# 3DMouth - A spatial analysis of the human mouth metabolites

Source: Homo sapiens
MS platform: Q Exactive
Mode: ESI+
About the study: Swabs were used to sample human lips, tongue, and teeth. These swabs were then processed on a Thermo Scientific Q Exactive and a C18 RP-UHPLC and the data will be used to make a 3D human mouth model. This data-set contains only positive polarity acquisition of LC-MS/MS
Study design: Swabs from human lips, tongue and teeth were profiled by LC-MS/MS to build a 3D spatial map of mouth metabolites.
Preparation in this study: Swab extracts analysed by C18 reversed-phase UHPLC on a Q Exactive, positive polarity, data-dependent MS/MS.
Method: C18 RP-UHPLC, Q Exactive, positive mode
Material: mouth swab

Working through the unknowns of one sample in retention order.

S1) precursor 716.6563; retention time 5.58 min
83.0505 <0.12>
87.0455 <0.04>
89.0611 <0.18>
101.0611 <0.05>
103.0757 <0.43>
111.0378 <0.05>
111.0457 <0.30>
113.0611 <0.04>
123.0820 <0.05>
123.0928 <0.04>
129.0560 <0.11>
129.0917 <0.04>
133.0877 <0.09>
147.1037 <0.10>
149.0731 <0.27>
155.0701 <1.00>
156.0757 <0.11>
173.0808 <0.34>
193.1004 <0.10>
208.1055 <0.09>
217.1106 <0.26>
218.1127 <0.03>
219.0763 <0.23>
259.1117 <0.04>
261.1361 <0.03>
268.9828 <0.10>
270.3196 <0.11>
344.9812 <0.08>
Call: Ion formula probably C46H86NO4+. The call may need more than this one scan. (p = 0.58).
Fragment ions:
  83.0505: C5H7O+
  87.0455: C4H7O2+
  101.0611: C5H9O2+
  103.0757: C5H11O2+
  111.0457: C6H7O2+
  123.0820: C8H11O+
  129.0560: C6H9O3+
  147.1037: C7H15O3+
  193.1004: C15H13+

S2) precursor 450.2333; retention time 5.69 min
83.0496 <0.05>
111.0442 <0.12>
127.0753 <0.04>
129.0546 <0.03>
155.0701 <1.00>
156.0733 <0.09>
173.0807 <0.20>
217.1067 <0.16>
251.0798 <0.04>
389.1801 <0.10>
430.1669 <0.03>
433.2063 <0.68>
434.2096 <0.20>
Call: Likely 1,4,7,14,17,20-hexaoxacyclohexacosane-8,13,21,26-tetrone, O=C1CCCCC(=O)OCCOCCOC(=O)CCCCC(=O)OCCOCCO1 (C20H32O10, [M+NH4]+). (p = 0.74).
Fragment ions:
  83.0496: C5H7O+
  111.0442: C6H7O2+
  127.0753: C7H11O2+
  217.1067: C10H17O5+
  389.1801: C18H29O9+ (loss of C2H7NO)
  433.2063: C20H33O10+ (loss of NH3)
Candidates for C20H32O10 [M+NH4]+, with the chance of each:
  1,4,7,14,17,20-hexaoxacyclohexacosane-8,13,21,26-tetrone, O=C1CCCCC(=O)OCCOCCOC(=O)CCCCC(=O)OCCOCCO1, p=74%
  something else, p=26%

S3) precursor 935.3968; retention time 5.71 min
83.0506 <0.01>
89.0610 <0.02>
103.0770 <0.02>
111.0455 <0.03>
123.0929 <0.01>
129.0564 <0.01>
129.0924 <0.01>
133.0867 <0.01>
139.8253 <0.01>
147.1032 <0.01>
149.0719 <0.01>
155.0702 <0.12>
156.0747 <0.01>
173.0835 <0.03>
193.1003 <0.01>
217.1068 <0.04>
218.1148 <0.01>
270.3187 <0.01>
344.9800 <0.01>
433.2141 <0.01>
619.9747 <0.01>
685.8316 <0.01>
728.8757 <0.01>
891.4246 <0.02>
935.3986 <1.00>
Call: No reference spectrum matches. No formula scored well. Fragments with one fitting formula: 123.0929 C7H11N2+, 89.0610 C4H9O2+. Often a marker: 89.0610 (polyethylene glycol unit); isomers are possible.

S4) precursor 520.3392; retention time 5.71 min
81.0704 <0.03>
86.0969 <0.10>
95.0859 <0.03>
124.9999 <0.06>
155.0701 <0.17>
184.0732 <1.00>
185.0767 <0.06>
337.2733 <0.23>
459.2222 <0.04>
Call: Probably LPC 18:2, C26H50NO7P, as [M+H]+. (p = 0.80).
Fragment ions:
  86.0969: C5H12N+
  124.9999: C2H6O4P+
  184.0732: C5H15NO4P+
  337.2733: C21H37O3+ (loss of C5H14NO4P)

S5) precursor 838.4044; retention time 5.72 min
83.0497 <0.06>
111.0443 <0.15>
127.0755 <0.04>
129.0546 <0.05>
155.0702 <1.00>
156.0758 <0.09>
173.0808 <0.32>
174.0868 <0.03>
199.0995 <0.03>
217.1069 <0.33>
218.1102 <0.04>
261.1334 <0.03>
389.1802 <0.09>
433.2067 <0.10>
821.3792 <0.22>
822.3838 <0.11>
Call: Ion C38H64NO19+, likely [M+NH4]+ of C38H60O19; structure open. (p = 0.89).
Fragment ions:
  83.0497: C5H7O+
  111.0443: C6H7O2+
  129.0546: C6H9O3+
  217.1069: C10H17O5+
  821.3792: C38H61O19+ (loss of NH3)

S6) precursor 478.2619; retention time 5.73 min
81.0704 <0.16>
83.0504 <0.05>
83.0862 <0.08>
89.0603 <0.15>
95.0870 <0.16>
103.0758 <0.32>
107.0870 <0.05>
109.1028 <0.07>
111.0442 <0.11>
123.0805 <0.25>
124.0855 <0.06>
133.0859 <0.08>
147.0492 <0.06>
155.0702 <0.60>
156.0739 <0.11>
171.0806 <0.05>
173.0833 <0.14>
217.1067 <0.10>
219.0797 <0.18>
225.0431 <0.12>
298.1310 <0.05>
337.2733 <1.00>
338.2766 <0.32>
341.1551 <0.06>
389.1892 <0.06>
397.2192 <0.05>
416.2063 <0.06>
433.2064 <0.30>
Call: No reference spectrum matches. No formula scored well. Mass differences fit C2H7N to 433.2064. Fragments with one fitting formula: 109.1028 C8H13+, 95.0870 C7H11+, 89.0603 C4H9O2+, 83.0862 C6H11+, 81.0704 C6H9+.

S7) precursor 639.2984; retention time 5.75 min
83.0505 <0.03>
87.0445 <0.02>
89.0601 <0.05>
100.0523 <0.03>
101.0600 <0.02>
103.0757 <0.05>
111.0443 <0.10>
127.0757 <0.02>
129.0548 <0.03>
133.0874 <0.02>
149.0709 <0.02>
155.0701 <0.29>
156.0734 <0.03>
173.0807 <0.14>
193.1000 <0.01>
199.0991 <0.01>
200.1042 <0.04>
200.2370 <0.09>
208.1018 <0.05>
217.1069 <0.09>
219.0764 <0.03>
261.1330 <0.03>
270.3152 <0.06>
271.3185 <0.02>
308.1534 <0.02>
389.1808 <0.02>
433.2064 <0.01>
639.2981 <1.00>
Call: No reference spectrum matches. No formula scored well. Fragments with one fitting formula: 89.0601 C4H9O2+, 87.0445 C4H7O2+. Often a marker: 89.0601 (polyethylene glycol unit); isomers are possible.

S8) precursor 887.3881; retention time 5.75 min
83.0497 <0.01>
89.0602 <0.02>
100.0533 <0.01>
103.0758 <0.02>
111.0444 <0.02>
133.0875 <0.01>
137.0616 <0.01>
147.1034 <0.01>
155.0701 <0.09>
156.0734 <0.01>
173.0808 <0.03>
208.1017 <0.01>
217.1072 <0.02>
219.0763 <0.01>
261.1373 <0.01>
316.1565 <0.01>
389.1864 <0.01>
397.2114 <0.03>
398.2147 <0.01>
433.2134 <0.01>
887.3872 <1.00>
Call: Ion C40H64NaO20+, likely [M+Na]+ of C40H64O20; structure open. This ion alone may not settle the call. (p = 0.85).
Fragment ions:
  83.0497: C5H7O+
  89.0602: C4H9O2+
  103.0758: C5H11O2+
  111.0444: C6H7O2+
  137.0616: C8H9O2+
  147.1034: C7H15O3+
  219.0763: C14H12NaO+
  887.3872: C40H64NaO20+ (precursor)
